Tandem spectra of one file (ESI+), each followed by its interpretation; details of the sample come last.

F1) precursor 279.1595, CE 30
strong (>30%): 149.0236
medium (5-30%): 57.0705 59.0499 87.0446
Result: Likely formula C16H22O4 ([M+H]+, ion C16H23O4+). Likely class: Benzene and substituted derivatives. Estimated probability 0.96. Eluted at 452 s.
Fragment ions: 57.0705 = C4H9+; 59.0499 = C3H7O+; 87.0446 = C4H7O2+; 149.0236 = C8H5O3+
Ranked candidates for C16H22O4 [M+H]+: Dibutyl phthalate, CCCCOC(=O)c1ccccc1C(=O)OCCCC (0.30); Diisobutyl phthalate, CC(C)COC(=O)c1ccccc1C(=O)OCC(C)C (0.07); other (0.63)

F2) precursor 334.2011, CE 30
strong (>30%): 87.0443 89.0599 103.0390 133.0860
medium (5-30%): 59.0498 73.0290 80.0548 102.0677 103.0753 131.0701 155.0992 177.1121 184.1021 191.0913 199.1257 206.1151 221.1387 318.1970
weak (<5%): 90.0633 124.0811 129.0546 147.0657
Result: Tentative composition C19H28NO4+. The call may need more than this one scan. Estimated probability 0.75. The spectrum may be mixed. Eluted at 450 s.
Fragment ions: 59.0498 = C3H7O+; 73.0290 = C3H5O2+; 87.0443 = C4H7O2+; 103.0390 = C4H7O3+; 103.0753 = C5H11O2+; 129.0546 = C6H9O3+; 131.0701 = C6H11O3+; 147.0657 = C6H11O4+

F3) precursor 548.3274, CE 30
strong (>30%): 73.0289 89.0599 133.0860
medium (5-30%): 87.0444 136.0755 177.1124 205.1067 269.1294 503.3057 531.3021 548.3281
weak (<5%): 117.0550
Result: Likely formula C23H46O13 ([M+NH4]+, ion C23H50NO13+). Likely class: Carboxylic acids and derivatives. Estimated probability 0.87. Eluted at 457 s.
Fragment ions: 73.0289 = C3H5O2+; 87.0444 = C4H7O2+; 89.0599 = C4H9O2+; 117.0550 = C5H9O3+; 177.1124 = C8H17O4+; 205.1067 = C9H17O5+; 503.3057 = C22H47O12+ loss of CH3NO; 531.3021 = C23H47O13+ loss of NH3; 548.3281 = precursor
Ranked candidates for C23H46O13 [M+NH4]+: O=COCCOCCOCCOCCOCCOCCOCCOCCOCCOCCOCCO (in silico) (0.20); other (0.80)

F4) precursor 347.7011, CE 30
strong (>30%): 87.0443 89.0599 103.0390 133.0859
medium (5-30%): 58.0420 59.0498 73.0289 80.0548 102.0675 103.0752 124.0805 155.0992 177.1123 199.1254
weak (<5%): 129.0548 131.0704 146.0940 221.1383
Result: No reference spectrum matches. Formula: undetermined. Fragments with one fitting formula: 103.0752 C5H11O2+, 103.0390 C4H7O3+, 89.0599 C4H9O2+, 87.0443 C4H7O2+, 73.0289 C3H5O2+, 59.0498 C3H7O+. The spectrum may be mixed. Eluted at 461 s.

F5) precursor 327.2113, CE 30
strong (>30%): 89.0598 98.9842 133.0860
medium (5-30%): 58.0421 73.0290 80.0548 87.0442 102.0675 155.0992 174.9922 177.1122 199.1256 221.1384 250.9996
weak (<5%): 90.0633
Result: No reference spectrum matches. Formula: undetermined. Fragments with one fitting formula: 89.0598 C4H9O2+, 87.0442 C4H7O2+, 73.0290 C3H5O2+. The spectrum may be mixed. Eluted at 449 s.

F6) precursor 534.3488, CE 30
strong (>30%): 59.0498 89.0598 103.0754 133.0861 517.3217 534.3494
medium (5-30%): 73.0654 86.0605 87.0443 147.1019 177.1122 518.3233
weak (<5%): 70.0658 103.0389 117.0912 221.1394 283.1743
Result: Likely COCCOCCOCCOCCOCCOCCOCCOCCOCCOCCOCCO (C23H48O12, [M+NH4]+). Likely class: Organooxygen compounds. Estimated probability 0.72. Eluted at 458 s.
Fragment ions: 59.0498 = C3H7O+; 73.0654 = C4H9O+; 87.0443 = C4H7O2+; 89.0598 = C4H9O2+; 103.0389 = C4H7O3+; 103.0754 = C5H11O2+ (piece *CCOCCOC); 117.0912 = C6H13O2+; 147.1019 = C7H15O3+ (piece *CCOCCOCCOC); 177.1122 = C8H17O4+; 221.1394 = C10H21O5+; 283.1743 = C12H27O7+ (piece *OCCOCCOCCOCCOCCOCCO); 517.3217 = C23H49O12+ loss of NH3; 534.3494 = precursor
Ranked candidates for C23H48O12 [M+NH4]+: COCCOCCOCCOCCOCCOCCOCCOCCOCCOCCOCCO (0.72); other (0.28)

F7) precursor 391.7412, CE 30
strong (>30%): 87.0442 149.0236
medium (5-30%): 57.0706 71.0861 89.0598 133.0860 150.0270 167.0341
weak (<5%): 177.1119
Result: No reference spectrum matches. Formula: undetermined. Fragments with one fitting formula: 89.0598 C4H9O2+, 87.0442 C4H7O2+, 71.0861 C5H11+, 57.0706 C4H9+. The spectrum may be mixed. Eluted at 460 s.

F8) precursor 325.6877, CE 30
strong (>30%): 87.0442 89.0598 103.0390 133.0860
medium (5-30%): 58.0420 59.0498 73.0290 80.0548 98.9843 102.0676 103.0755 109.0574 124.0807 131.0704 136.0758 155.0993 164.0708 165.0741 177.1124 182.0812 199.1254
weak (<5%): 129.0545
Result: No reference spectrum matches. Formula: undetermined. Fragments with one fitting formula: 103.0755 C5H11O2+, 103.0390 C4H7O3+, 89.0598 C4H9O2+, 87.0442 C4H7O2+, 73.0290 C3H5O2+, 59.0498 C3H7O+. The spectrum may be mixed. Eluted at 451 s.

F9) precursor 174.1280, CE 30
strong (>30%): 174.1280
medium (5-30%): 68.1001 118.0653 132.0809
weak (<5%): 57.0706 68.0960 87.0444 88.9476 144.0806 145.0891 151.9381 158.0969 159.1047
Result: [M+H]+ of C12H15N; best candidate, uncertain: 2,2,4-Trimethyl-1,2-dihydroquinoline, CC1=CC(C)(C)Nc2ccccc21. Likely class: Quinolines and derivatives. Estimated probability 0.63. Eluted at 457 s.
Fragment ions: 57.0706 = C4H9+; 118.0653 = C8H8N+ loss of C4H8; 132.0809 = C9H10N+ loss of C3H6; 144.0806 = C10H10N+ loss of C2H6; 145.0891 = C10H11N+•; 158.0969 = C11H12N+ loss of CH4; 159.1047 = C11H13N+•; 174.1280 = precursor
Ranked candidates for C12H15N [M+H]+: 2,2,4-Trimethyl-1,2-dihydroquinoline, CC1=CC(C)(C)Nc2ccccc21 (0.63); other (0.37)

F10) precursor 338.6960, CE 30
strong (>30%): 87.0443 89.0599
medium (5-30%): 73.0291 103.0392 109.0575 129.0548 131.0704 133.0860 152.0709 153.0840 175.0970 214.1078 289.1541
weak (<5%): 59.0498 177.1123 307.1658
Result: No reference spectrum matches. Formula: undetermined. Fragments with one fitting formula: 131.0704 C6H11O3+, 129.0548 C6H9O3+, 103.0392 C4H7O3+, 89.0599 C4H9O2+, 87.0443 C4H7O2+, 73.0291 C3H5O2+. The spectrum may be mixed. Eluted at 459 s.

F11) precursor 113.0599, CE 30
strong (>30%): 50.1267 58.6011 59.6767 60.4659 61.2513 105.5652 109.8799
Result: The ion is C6H9O2+. This scan alone may not settle the call. Much of the strong signal is not assigned to this ion. The spectrum may be mixed. Eluted at 464 s.

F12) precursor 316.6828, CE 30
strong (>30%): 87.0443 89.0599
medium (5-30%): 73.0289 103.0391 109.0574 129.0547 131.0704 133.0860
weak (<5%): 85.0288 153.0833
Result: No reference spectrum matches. Formula: undetermined. Fragments with one fitting formula: 103.0391 C4H7O3+, 89.0599 C4H9O2+, 87.0443 C4H7O2+, 73.0289 C3H5O2+. The spectrum may be mixed. Eluted at 448 s.

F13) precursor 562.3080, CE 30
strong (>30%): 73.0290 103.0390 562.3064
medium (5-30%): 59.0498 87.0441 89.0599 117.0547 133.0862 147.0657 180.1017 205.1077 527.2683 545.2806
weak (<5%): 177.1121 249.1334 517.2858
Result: Likely formula C23H44O14 ([M+NH4]+, ion C23H48NO14+). Likely class: Carboxylic acids and derivatives. Estimated probability 0.86. Eluted at 465 s.
Fragment ions: 59.0498 = C3H7O+; 73.0290 = C3H5O2+; 87.0441 = C4H7O2+; 89.0599 = C4H9O2+; 103.0390 = C4H7O3+; 117.0547 = C5H9O3+; 147.0657 = C6H11O4+; 177.1121 = C8H17O4+; 180.1017 = C10H14NO2+; 205.1077 = C9H17O5+; 249.1334 = C11H21O6+; 517.2858 = C22H45O13+ loss of CH3NO; 527.2683 = C23H43O13+ loss of H2O + NH3; 545.2806 = C23H45O14+ loss of NH3; 562.3064 = precursor
Ranked candidates for C23H44O14 [M+NH4]+: O=COCCOCCOCCOCCOCCOCCOCCOCCOCCOCCOCC(=O)O (in silico) (0.15); COC(=O)COCCOCCOCCOCCOCCOCCOCCOCCOCCOCC(=O)O (0.06); other (0.79)

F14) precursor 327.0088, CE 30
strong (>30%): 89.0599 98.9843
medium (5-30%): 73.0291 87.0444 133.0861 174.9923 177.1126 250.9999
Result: The ion is C9H19Cl3O4P+. The spectrum may be mixed. Eluted at 453 s.

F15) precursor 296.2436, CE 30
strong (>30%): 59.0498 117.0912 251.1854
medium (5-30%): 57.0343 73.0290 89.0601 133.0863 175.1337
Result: Likely formula C14H30O5 ([M+NH4]+, ion C14H34NO5+). Estimated probability 0.70. Eluted at 448 s.
Fragment ions: 57.0343 = C3H5O+; 59.0498 = C3H7O+; 73.0290 = C3H5O2+; 89.0601 = C4H9O2+; 117.0912 = C6H13O2+; 251.1854 = C12H27O5+ loss of C2H7N
Ranked candidates for C14H30O5 [M+NH4]+: CCOCC(C)OCC(C)OCC(C)OCC(C)O (0.27); 2-[2-[2-(2-ethoxypropoxy)propoxy]propoxy]propan-1-ol, CCOC(C)COC(C)COC(C)COC(C)CO (0.08); CCOCCCOCCCOCCCOCCCO (in silico) (0.03); other (0.62)

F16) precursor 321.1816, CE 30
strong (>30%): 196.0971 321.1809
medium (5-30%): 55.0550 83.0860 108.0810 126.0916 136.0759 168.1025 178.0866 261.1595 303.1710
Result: Tentative composition C17H25N2O4+. Estimated probability 0.81. Eluted at 456 s.
Fragment ions: 55.0550 = C4H7+; 83.0860 = C6H11+; 108.0810 = C7H10N+; 126.0916 = C7H12NO+; 136.0759 = C8H10NO+; 168.1025 = C9H14NO2+; 178.0866 = C10H12NO2+; 196.0971 = C10H14NO3+; 261.1595 = C15H21N2O2+ loss of C2H4O2; 303.1710 = C17H23N2O3+ loss of H2O; 321.1809 = precursor

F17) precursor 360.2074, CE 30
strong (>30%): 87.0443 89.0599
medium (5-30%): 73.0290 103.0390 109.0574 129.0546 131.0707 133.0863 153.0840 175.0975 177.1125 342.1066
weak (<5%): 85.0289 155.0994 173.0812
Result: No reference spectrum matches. Formula: undetermined. Fragments with one fitting formula: 131.0707 C6H11O3+, 129.0546 C6H9O3+, 103.0390 C4H7O3+, 89.0599 C4H9O2+, 87.0443 C4H7O2+, 73.0290 C3H5O2+. Eluted at 466 s.

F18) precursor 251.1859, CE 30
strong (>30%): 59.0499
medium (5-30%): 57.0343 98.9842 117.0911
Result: [M+H]+ of C12H26O5; best candidate, uncertain: Tetrapropylene glycol, CC(O)COC(C)COC(C)COC(C)CO. Likely class: Organooxygen compounds. Estimated probability 0.54. Eluted at 453 s.
Fragment ions: 57.0343 = C3H5O+; 59.0499 = C3H7O+; 117.0911 = C6H13O2+
Ranked candidates for C12H26O5 [M+H]+: Tetrapropylene glycol, CC(O)COC(C)COC(C)COC(C)CO (0.54); CC(O)COCC(C)OC(C)COCC(C)O (0.07); 1-[2-[2-(2-hydroxypropoxy)propoxy]propoxy]propan-2-ol, CC(O)COCC(C)OCC(C)OCC(C)O (0.06); 3-[3-[3-(3-hydroxypropoxy)propoxy]propoxy]propan-1-ol, OCCCOCCCOCCCOCCCO (0.04); other (0.29)

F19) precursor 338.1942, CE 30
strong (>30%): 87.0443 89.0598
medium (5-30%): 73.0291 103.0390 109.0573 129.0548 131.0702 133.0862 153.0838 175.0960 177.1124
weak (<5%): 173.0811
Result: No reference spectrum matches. Tentative formulas, best first: C16H29NNaO5+, score 0.16. Fragments with one fitting formula: 131.0702 C6H11O3+, 129.0548 C6H9O3+, 103.0390 C4H7O3+, 89.0598 C4H9O2+, 87.0443 C4H7O2+, 73.0291 C3H5O2+. Eluted at 456 s.

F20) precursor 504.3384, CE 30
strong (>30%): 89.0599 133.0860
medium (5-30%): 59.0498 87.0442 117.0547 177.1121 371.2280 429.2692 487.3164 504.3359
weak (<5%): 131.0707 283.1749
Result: Likely formula C22H46O11 ([M+NH4]+, ion C22H50NO11+). Likely class: Organooxygen compounds. Estimated probability 0.88. Eluted at 459 s.
Fragment ions: 59.0498 = C3H7O+; 87.0442 = C4H7O2+; 89.0599 = C4H9O2+; 117.0547 = C5H9O3+; 131.0707 = C6H11O3+; 177.1121 = C8H17O4+; 283.1749 = C12H27O7+; 371.2280 = C16H35O9+; 429.2692 = C19H41O10+ loss of C3H9NO; 504.3359 = precursor
Ranked candidates for C22H46O11 [M+NH4]+: CCOCCOCCOCCOCCOCCOCCOCCOCCOCCOCCO (0.53); OCCOCCOCCOCCOCCCCOCCOCCOCCOCCOCCO (0.03); other (0.44)

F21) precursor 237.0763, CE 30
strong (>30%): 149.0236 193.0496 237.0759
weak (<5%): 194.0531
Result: Likely formula C12H12O5 ([M+H]+, ion C12H13O5+). Estimated probability 0.87. Eluted at 460 s.
Fragment ions: 149.0236 = C8H5O3+ loss of C4H8O2; 193.0496 = C10H9O4+ loss of C2H4O; 237.0759 = precursor
Ranked candidates: O=C1OCCOCCOC(=O)c2cccc1c2 as [M+H]+ (0.13); O=C1OCCOCCOC(=O)c2ccc1cc2 as [M+H]+ (0.12); O=C1OCCOCCOC(=O)c2ccccc21 as [M+H]+ (0.08); Bis(2-Hydroxyethyl) terephthalate, O=C(OCCO)c1ccc(C(=O)OCCO)cc1 as [M+H-H2O]+ (0.06); other (0.61)

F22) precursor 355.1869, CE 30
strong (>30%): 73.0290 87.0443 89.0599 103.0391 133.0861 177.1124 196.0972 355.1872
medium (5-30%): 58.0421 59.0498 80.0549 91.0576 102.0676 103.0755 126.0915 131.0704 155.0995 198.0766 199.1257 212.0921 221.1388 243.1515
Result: Tentative composition C17H27N2O6+. Another ion of the same compound would help confirm this. Estimated probability 0.58. The spectrum may be mixed. Eluted at 466 s.
Fragment ions: 59.0498 = C3H7O+; 73.0290 = C3H5O2+; 87.0443 = C4H7O2+; 89.0599 = C4H9O2+; 103.0391 = C4H7O3+; 103.0755 = C5H11O2+; 126.0915 = C7H12NO+; 131.0704 = C6H11O3+; 177.1124 = C8H17O4+; 196.0972 = C10H14NO3+; 198.0766 = C9H12NO4+; 212.0921 = C10H14NO4+; 221.1388 = C10H21O5+; 355.1872 = precursor

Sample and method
MS platform: Thermo Scientific Q Exactive Plus
